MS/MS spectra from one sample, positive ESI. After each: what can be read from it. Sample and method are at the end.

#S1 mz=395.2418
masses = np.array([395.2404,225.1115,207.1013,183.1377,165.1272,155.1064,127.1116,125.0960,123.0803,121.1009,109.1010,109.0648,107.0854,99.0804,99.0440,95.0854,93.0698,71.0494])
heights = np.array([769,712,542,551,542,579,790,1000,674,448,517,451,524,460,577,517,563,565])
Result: Ion formula probably C22H35O6+. Confidence 0.67. Retention time: 4.5 min.
Possible structures for C22H34O6 [M+H]+ (probability): CC1(C)OC2(CCC(C)(C3CCC(C4(C)CCC(=O)O4)O3)O2)C2(C)CCC1O2 0.22; other 0.78
Peaks: m/z 71.0494 C4H7O+; m/z 93.0698 C7H9+; m/z 95.0854 C7H11+; m/z 99.0440 C5H7O2+; m/z 99.0804 C6H11O+; m/z 107.0854 C8H11+; m/z 109.0648 C7H9O+; m/z 109.1010 C8H13+; m/z 121.1009 C9H13+; m/z 123.0803 C8H11O+; m/z 127.1116 C8H15O+; m/z 155.1064 C9H15O2+; m/z 165.1272 C11H17O+; m/z 183.1377 C11H19O2+; m/z 207.1013 C12H15O3+; m/z 225.1115 C12H17O4+; m/z 395.2404 C22H35O6+ (precursor)

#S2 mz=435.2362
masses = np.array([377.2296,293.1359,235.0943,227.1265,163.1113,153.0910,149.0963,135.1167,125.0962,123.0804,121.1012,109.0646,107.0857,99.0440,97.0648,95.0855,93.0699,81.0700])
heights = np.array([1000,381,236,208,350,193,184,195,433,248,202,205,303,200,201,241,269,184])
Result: Ion formula probably C22H36NaO7+. Another ion of the same compound would help confirm this. Confidence 0.57. Retention time: 4.5 min.
Peaks: m/z 81.0700 C6H9+; m/z 93.0699 C7H9+; m/z 95.0855 C7H11+; m/z 97.0648 C6H9O+; m/z 99.0440 C5H7O2+; m/z 107.0857 C8H11+; m/z 109.0646 C7H9O+; m/z 121.1012 C9H13+; m/z 123.0804 C8H11O+; m/z 135.1167 C10H15+; m/z 149.0963 C10H13O+; m/z 153.0910 C9H13O2+; m/z 163.1113 C11H15O+; m/z 235.0943 C11H16NaO4+; m/z 293.1359 C14H22NaO5+; m/z 377.2296 C20H34NaO5+ loss of C2H2O2

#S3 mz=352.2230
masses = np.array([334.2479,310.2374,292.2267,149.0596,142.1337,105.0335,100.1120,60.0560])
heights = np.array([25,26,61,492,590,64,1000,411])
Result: Likely formula C18H29N3O4 ([M+H]+, ion C18H30N3O4+). Confidence 0.74. Retention time: 4.5 min.
Peaks: m/z 100.1120 C6H14N+; m/z 105.0335 C7H5O+; m/z 142.1337 C7H16N3+; m/z 149.0596 C9H9O2+

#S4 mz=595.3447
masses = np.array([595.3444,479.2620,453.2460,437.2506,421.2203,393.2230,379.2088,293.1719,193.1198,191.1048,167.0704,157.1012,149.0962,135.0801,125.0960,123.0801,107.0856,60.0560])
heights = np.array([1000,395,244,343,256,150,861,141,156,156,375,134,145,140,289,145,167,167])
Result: Ion formula probably C30H52NaO10+. Another ion of the same compound would help confirm this. Confidence 0.64. Retention time: 4.6 min.
Peaks: m/z 107.0856 C8H11+; m/z 123.0801 C8H11O+; m/z 135.0801 C9H11O+; m/z 149.0962 C10H13O+; m/z 157.1012 C12H13+; m/z 167.0704 C9H11O3+; m/z 191.1048 C10H16NaO2+; m/z 193.1198 C10H18NaO2+; m/z 293.1719 C15H26NaO4+; m/z 379.2088 C19H32NaO6+; m/z 421.2203 C21H34NaO7+; m/z 437.2506 C22H38NaO7+; m/z 453.2460 C22H38NaO8+; m/z 479.2620 C24H40NaO8+; m/z 595.3444 C30H52NaO10+ (precursor)

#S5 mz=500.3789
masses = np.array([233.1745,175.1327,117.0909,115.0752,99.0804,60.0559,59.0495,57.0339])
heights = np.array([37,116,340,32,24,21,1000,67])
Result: Likely PPG (8), CC(O)COC(C)COC(C)COC(C)COC(C)COC(C)COC(C)COC(C)CO (C24H50O9, [M+NH4]+). Class: Organooxygen compounds. Confidence 0.72. Retention time: 4.6 min.
Possible structures for C24H50O9 [M+NH4]+ (probability): PPG (8), CC(O)COC(C)COC(C)COC(C)COC(C)COC(C)COC(C)COC(C)CO 0.72; CC(O)COC(C)COC(C)COC(C)COCC(C)OCC(C)OCC(C)OCC(C)O 0.06; other 0.22
Peaks: m/z 57.0339 C3H5O+; m/z 59.0495 C3H7O+; m/z 117.0909 C6H13O2+; m/z 175.1327 C9H19O3+

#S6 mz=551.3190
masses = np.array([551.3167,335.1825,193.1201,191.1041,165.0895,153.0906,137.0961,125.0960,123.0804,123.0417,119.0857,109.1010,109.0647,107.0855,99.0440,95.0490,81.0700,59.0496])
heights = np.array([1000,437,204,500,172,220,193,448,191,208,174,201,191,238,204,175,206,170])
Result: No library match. Formula candidates: C28H48NaO9+ (score 0.10, explains 96%). Fragments with one fitting formula: 137.0961 C9H13O+, 123.0804 C8H11O+, 119.0857 C9H11+, 109.1010 C8H13+, 109.0647 C7H9O+, 107.0855 C8H11+, 99.0440 C5H7O2+, 95.0490 C6H7O+, 81.0700 C6H9+, 59.0496 C3H7O+. Retention time: 4.6 min.

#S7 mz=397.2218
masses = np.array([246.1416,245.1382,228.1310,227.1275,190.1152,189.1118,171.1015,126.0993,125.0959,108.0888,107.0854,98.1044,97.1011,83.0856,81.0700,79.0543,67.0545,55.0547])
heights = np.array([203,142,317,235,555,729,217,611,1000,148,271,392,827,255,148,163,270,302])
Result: Ion formula probably C21H33O7+. Confidence 0.77. Retention time: 4.6 min.
Peaks: m/z 55.0547 C4H7+; m/z 67.0545 C5H7+; m/z 79.0543 C6H7+; m/z 81.0700 C6H9+; m/z 83.0856 C6H11+; m/z 97.1011 C7H13+; m/z 107.0854 C8H11+; m/z 171.1015 C9H15O3+; m/z 189.1118 C9H17O4+; m/z 227.1275 C12H19O4+; m/z 245.1382 C12H21O5+

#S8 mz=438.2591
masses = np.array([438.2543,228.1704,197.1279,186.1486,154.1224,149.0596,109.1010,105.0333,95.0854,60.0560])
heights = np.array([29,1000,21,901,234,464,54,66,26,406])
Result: Ion formula probably C22H36N3O6+. Confidence 0.51. Retention time: 4.7 min.
Peaks: m/z 105.0333 C7H5O+; m/z 109.1010 C8H13+; m/z 149.0596 C9H9O2+; m/z 154.1224 C9H16NO+; m/z 186.1486 C10H20NO2+; m/z 228.1704 C11H22N3O2+; m/z 438.2543 C22H36N3O6+ (precursor)

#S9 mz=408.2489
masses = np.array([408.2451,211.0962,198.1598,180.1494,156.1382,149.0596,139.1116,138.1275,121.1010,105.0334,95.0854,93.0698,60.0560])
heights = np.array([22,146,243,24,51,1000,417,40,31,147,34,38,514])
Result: Ion formula probably C21H34N3O5+. Confidence 0.63. Retention time: 4.7 min.
Peaks: m/z 105.0334 C7H5O+; m/z 138.1275 C9H16N+; m/z 139.1116 C9H15O+; m/z 149.0596 C9H9O2+; m/z 156.1382 C9H18NO+; m/z 198.1598 C10H20N3O+; m/z 211.0962 C11H15O4+; m/z 408.2451 C21H34N3O5+ (precursor)

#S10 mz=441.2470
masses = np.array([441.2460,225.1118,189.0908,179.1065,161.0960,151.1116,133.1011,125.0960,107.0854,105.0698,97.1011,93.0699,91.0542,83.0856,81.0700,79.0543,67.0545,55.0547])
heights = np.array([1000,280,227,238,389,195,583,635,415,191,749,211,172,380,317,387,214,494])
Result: Ion formula probably C21H38NaO8+. Another ion of the same compound would help confirm this. Confidence 0.51. Retention time: 4.7 min.
Peaks: m/z 55.0547 C4H7+; m/z 67.0545 C5H7+; m/z 79.0543 C6H7+; m/z 81.0700 C6H9+; m/z 83.0856 C6H11+; m/z 91.0542 C7H7+; m/z 93.0699 C7H9+; m/z 97.1011 C7H13+; m/z 105.0698 C8H9+; m/z 107.0854 C8H11+; m/z 133.1011 C10H13+; m/z 151.1116 C10H15O+; m/z 161.0960 C11H13O+; m/z 179.1065 C11H15O2+; m/z 189.0908 C12H13O2+; m/z 225.1118 C12H17O4+; m/z 441.2460 C21H38NaO8+ (precursor)

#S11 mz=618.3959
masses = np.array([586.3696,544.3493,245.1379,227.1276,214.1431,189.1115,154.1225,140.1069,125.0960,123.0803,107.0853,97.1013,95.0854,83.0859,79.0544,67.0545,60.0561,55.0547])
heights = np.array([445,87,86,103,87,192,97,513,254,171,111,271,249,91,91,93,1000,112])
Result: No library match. Formula candidates: C30H56N3O10+ (score 0.14, explains 92%). Precursor loses CH4O to 586.3696. Fragments with one fitting formula: 154.1225 C9H16NO+, 140.1069 C8H14NO+, 123.0803 C8H11O+, 107.0853 C8H11+, 97.1013 C7H13+, 95.0854 C7H11+, 83.0859 C6H11+, 79.0544 C6H7+, 67.0545 C5H7+. Retention time: 4.7 min.

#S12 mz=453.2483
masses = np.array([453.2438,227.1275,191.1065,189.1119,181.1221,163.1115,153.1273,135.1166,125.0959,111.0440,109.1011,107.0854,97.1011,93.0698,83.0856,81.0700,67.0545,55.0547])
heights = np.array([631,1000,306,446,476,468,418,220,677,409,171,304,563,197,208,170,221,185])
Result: The ion at 227.1275 would be the monomer if this is a proton-bound dimer. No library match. Formula candidates: C24H37O8+ (score 0.76, explains 96%). If C24H37O8+: peaks explained: 227.1275 C12H19O4+, 191.1065 C12H15O2+, 189.1119 C9H17O4+, 181.1221 C11H17O2+, 163.1115 C11H15O+, 153.1273 C10H17O+, 135.1166 C10H15+, 111.0440 C6H7O2+, 109.1011 C8H13+, 107.0854 C8H11+, 97.1011 C7H13+, 93.0698 C7H9+, 83.0856 C6H11+, 81.0700 C6H9+, 67.0545 C5H7+, 55.0547 C4H7+. Retention time: 4.8 min.

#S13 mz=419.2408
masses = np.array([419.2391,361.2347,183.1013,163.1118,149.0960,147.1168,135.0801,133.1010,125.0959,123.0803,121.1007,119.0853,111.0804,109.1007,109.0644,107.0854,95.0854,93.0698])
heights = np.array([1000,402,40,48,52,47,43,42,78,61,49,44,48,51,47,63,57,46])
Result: Likely formula C22H36O6 ([M+Na]+, ion C22H36NaO6+). Confidence 0.79. Retention time: 4.8 min.
Possible structures for C22H36O6 [M+Na]+ (probability): 10-Hydroxy-18-methoxybetaenone, CCC(C)C1C(C)(O)C(=O)C2(O)CC(C)(O)CC(C)C2C1(C)C(=O)C=COC 0.07; CCC1OC(=O)C(C)C(O)C(C)C2OC3(OC1(C)C=C3C)C(C)CC2(C)OC 0.06; other 0.87
Peaks: m/z 93.0698 C7H9+; m/z 95.0854 C7H11+; m/z 107.0854 C8H11+; m/z 109.0644 C7H9O+; m/z 109.1007 C8H13+; m/z 111.0804 C7H11O+; m/z 119.0853 C9H11+; m/z 121.1007 C9H13+; m/z 123.0803 C8H11O+; m/z 133.1010 C10H13+; m/z 135.0801 C9H11O+; m/z 147.1168 C11H15+; m/z 149.0960 C10H13O+; m/z 163.1118 C11H15O+; m/z 183.1013 C10H15O3+; m/z 361.2347 C20H34NaO4+ loss of C2H2O2; m/z 419.2391 C22H36NaO6+ (precursor)

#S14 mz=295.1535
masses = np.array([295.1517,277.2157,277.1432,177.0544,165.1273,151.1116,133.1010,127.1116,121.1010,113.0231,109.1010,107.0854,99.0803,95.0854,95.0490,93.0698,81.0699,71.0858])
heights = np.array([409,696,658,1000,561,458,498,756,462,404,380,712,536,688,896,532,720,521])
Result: The ion is C16H23O5+. This scan alone may not settle the call. Confidence 0.97. Retention time: 4.8 min.
Peaks: m/z 71.0858 C5H11+; m/z 81.0699 C6H9+; m/z 93.0698 C7H9+; m/z 95.0490 C6H7O+; m/z 95.0854 C7H11+; m/z 99.0803 C6H11O+; m/z 107.0854 C8H11+; m/z 109.1010 C8H13+; m/z 113.0231 C5H5O3+; m/z 121.1010 C9H13+; m/z 127.1116 C8H15O+; m/z 133.1010 C10H13+; m/z 151.1116 C10H15O+; m/z 165.1273 C11H17O+; m/z 177.0544 C10H9O3+; m/z 277.1432 C16H21O4+ loss of H2O; m/z 295.1517 C16H23O5+ (precursor)

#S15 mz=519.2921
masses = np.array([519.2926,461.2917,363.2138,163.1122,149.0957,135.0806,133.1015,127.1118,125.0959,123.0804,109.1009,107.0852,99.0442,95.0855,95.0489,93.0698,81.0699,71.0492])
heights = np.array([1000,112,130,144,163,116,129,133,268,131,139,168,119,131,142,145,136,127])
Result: Likely formula C27H44O8 ([M+Na]+, ion C27H44NaO8+). Confidence 0.75. Retention time: 4.8 min.
Possible structures for C27H44O8 [M+Na]+ (probability): muristerone a, CC(C)CCC(O)C(C)(O)C1CCC2(O)C3=CC(=O)C4(O)CC(O)C(O)CC4(C)C3C(O)CC12C 0.07; CC(C)(O)CCC(O)C(C)(O)C1CCC2(O)C3=CC(=O)C4(O)CC(O)C(O)CC4(C)C3CCC12C 0.06; Turkesterone, CC(C)(O)CCC(O)C(C)(O)C1CCC2(O)C3=CC(=O)C4CC(O)C(O)CC4(C)C3C(O)CC12C 0.06; other 0.81
Peaks: m/z 71.0492 C4H7O+; m/z 81.0699 C6H9+; m/z 93.0698 C7H9+; m/z 95.0489 C6H7O+; m/z 95.0855 C7H11+; m/z 99.0442 C5H7O2+; m/z 107.0852 C8H11+; m/z 109.1009 C8H13+; m/z 123.0804 C8H11O+; m/z 127.1118 C8H15O+; m/z 133.1015 C10H13+; m/z 135.0806 C9H11O+; m/z 149.0957 C10H13O+; m/z 163.1122 C11H15O+; m/z 363.2138 C19H32NaO5+; m/z 519.2926 C27H44NaO8+ (precursor)

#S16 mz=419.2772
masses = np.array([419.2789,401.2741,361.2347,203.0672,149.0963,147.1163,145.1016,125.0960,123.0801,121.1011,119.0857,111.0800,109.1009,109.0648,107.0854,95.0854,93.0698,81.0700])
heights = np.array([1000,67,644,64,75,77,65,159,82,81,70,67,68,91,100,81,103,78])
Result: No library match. Formula: undetermined. Fragments with one fitting formula: 149.0963 C10H13O+, 147.1163 C11H15+, 123.0801 C8H11O+, 121.1011 C9H13+, 119.0857 C9H11+, 111.0800 C7H11O+, 109.1009 C8H13+, 109.0648 C7H9O+, 107.0854 C8H11+, 95.0854 C7H11+, 93.0698 C7H9+, 81.0700 C6H9+. Retention time: 4.8 min.

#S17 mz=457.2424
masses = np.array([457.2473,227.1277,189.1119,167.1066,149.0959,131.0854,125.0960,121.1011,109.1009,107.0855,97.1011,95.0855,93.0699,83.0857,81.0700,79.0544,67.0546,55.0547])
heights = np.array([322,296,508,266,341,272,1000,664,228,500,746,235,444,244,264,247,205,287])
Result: Ion formula probably C23H37O9+. Confidence 0.56. Retention time: 4.8 min.
Peaks: m/z 55.0547 C4H7+; m/z 67.0546 C5H7+; m/z 79.0544 C6H7+; m/z 81.0700 C6H9+; m/z 83.0857 C6H11+; m/z 93.0699 C7H9+; m/z 95.0855 C7H11+; m/z 97.1011 C7H13+; m/z 107.0855 C8H11+; m/z 109.1009 C8H13+; m/z 121.1011 C9H13+; m/z 131.0854 C10H11+; m/z 149.0959 C10H13O+; m/z 167.1066 C10H15O2+; m/z 189.1119 C9H17O4+; m/z 227.1277 C12H19O4+; m/z 457.2473 C23H37O9+ (precursor)

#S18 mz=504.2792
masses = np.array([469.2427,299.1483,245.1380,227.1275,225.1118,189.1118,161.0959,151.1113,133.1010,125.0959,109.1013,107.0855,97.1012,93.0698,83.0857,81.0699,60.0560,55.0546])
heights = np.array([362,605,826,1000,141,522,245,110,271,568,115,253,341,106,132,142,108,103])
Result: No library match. Formula candidates: C24H42NO10+ (score 0.74, explains 97%). If right, neutral C24H38O10, [M+NH4]+. If C24H42NO10+: fragment formulas: 469.2427 C24H37O9+, 299.1483 C15H23O6+, 245.1380 C12H21O5+, 227.1275 C12H19O4+, 225.1118 C12H17O4+, 189.1118 C9H17O4+, 161.0959 C11H13O+, 151.1113 C10H15O+, 133.1010 C10H13+, 109.1013 C8H13+, 107.0855 C8H11+, 97.1012 C7H13+, 93.0698 C7H9+, 83.0857 C6H11+, 81.0699 C6H9+, 55.0546 C4H7+. Precursor loses H2O + NH3 to 469.2427. Retention time: 4.8 min.

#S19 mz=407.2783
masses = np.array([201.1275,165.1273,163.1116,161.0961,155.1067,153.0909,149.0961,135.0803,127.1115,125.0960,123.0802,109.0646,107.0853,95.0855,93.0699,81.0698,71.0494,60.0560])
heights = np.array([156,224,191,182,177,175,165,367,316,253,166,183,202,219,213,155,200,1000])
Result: Likely formula C24H38O5 ([M+H]+, ion C24H39O5+). Confidence 0.82. Retention time: 4.8 min.
Peaks: m/z 71.0494 C4H7O+; m/z 81.0698 C6H9+; m/z 93.0699 C7H9+; m/z 95.0855 C7H11+; m/z 107.0853 C8H11+; m/z 109.0646 C7H9O+; m/z 123.0802 C8H11O+; m/z 127.1115 C8H15O+; m/z 135.0803 C9H11O+; m/z 149.0961 C10H13O+; m/z 153.0909 C9H13O2+; m/z 155.1067 C9H15O2+; m/z 161.0961 C11H13O+; m/z 163.1116 C11H15O+; m/z 165.1273 C11H17O+; m/z 201.1275 C14H17O+

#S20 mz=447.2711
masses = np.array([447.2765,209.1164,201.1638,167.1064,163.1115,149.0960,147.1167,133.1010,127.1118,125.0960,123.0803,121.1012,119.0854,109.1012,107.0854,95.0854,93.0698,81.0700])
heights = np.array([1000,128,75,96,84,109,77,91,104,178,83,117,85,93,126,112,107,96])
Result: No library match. Formula: undetermined. Fragments with one fitting formula: 167.1064 C10H15O2+, 163.1115 C11H15O+, 149.0960 C10H13O+, 147.1167 C11H15+, 133.1010 C10H13+, 127.1118 C8H15O+, 123.0803 C8H11O+, 121.1012 C9H13+, 119.0854 C9H11+, 109.1012 C8H13+, 107.0854 C8H11+, 95.0854 C7H11+, 93.0698 C7H9+, 81.0700 C6H9+. Retention time: 4.8 min.

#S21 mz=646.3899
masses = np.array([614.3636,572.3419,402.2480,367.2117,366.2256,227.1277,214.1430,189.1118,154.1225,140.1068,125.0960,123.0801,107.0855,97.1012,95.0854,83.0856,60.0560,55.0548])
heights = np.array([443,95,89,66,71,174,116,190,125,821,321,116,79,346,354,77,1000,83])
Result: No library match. Formula candidates: C31H56N3O11+ (score 0.69, explains 94%). If C31H56N3O11+: fragments: 614.3636 C30H52N3O10+, 572.3419 C29H50NO10+, 402.2480 C20H36NO7+, 367.2117 C20H31O6+, 227.1277 C12H19O4+, 214.1430 C11H20NO3+, 189.1118 C9H17O4+, 154.1225 C9H16NO+, 140.1068 C8H14NO+, 123.0801 C8H11O+, 107.0855 C8H11+, 97.1012 C7H13+, 95.0854 C7H11+, 83.0856 C6H11+, 55.0548 C4H7+. Precursor loses CH4O to 614.3636. Retention time: 4.9 min.

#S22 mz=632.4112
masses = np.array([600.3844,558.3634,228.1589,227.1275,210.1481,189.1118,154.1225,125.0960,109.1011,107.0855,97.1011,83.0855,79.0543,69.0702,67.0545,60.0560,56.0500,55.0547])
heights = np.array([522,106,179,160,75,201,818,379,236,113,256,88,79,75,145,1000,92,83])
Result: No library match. Formula candidates: C31H58N3O10+ (score 0.66, explains 93%). If C31H58N3O10+: peaks explained: 600.3844 C30H54N3O9+, 558.3634 C29H52NO9+, 228.1589 C12H22NO3+, 227.1275 C12H19O4+, 210.1481 C12H20NO2+, 189.1118 C9H17O4+, 154.1225 C9H16NO+, 109.1011 C8H13+, 107.0855 C8H11+, 97.1011 C7H13+, 83.0855 C6H11+, 79.0543 C6H7+, 69.0702 C5H9+, 67.0545 C5H7+, 56.0500 C3H6N+, 55.0547 C4H7+. Precursor loses CH4O to 600.3844. Retention time: 4.9 min.

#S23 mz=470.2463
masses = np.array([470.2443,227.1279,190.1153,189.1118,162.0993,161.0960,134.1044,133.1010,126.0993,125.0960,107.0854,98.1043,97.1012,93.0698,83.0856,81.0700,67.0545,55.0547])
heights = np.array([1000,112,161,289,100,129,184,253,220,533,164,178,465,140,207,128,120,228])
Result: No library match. Formula: undetermined. Fragments with one fitting formula: 133.1010 C10H13+, 107.0854 C8H11+, 97.1012 C7H13+, 93.0698 C7H9+, 83.0856 C6H11+, 81.0700 C6H9+, 67.0545 C5H7+. Retention time: 4.9 min.

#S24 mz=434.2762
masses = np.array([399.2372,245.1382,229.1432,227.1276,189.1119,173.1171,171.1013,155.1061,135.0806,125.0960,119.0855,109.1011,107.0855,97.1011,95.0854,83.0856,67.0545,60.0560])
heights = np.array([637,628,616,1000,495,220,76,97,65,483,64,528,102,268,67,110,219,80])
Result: Likely formula C21H36O8 ([M+NH4]+, ion C21H40NO8+). Confidence 0.97. Retention time: 4.9 min.
Peaks: m/z 67.0545 C5H7+; m/z 83.0856 C6H11+; m/z 95.0854 C7H11+; m/z 97.1011 C7H13+; m/z 107.0855 C8H11+; m/z 109.1011 C8H13+; m/z 119.0855 C9H11+; m/z 135.0806 C9H11O+; m/z 155.1061 C9H15O2+; m/z 171.1013 C9H15O3+; m/z 173.1171 C9H17O3+; m/z 189.1119 C9H17O4+; m/z 227.1276 C12H19O4+; m/z 229.1432 C12H21O4+; m/z 245.1382 C12H21O5+; m/z 399.2372 C21H35O7+ loss of H2O + NH3

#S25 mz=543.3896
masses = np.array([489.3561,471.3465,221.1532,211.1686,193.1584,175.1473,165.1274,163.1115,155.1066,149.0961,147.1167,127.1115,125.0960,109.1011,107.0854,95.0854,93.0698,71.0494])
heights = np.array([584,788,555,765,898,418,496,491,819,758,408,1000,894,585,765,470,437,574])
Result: Likely formula C30H54O8 ([M+H]+, ion C30H55O8+). Class: Prenol lipids. Confidence 0.90. Retention time: 4.9 min.
Peaks: m/z 71.0494 C4H7O+; m/z 93.0698 C7H9+; m/z 95.0854 C7H11+; m/z 107.0854 C8H11+; m/z 109.1011 C8H13+; m/z 127.1115 C8H15O+; m/z 147.1167 C11H15+; m/z 149.0961 C10H13O+; m/z 155.1066 C9H15O2+; m/z 163.1115 C11H15O+; m/z 165.1274 C11H17O+; m/z 175.1473 C13H19+; m/z 193.1584 C13H21O+; m/z 211.1686 C13H23O2+; m/z 221.1532 C14H21O2+; m/z 471.3465 C30H47O4+ loss of H8O4; m/z 489.3561 C30H49O5+ loss of 3 H2O

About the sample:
Source given for the study: environmental samples
Acquired on: Q Exactive
Method: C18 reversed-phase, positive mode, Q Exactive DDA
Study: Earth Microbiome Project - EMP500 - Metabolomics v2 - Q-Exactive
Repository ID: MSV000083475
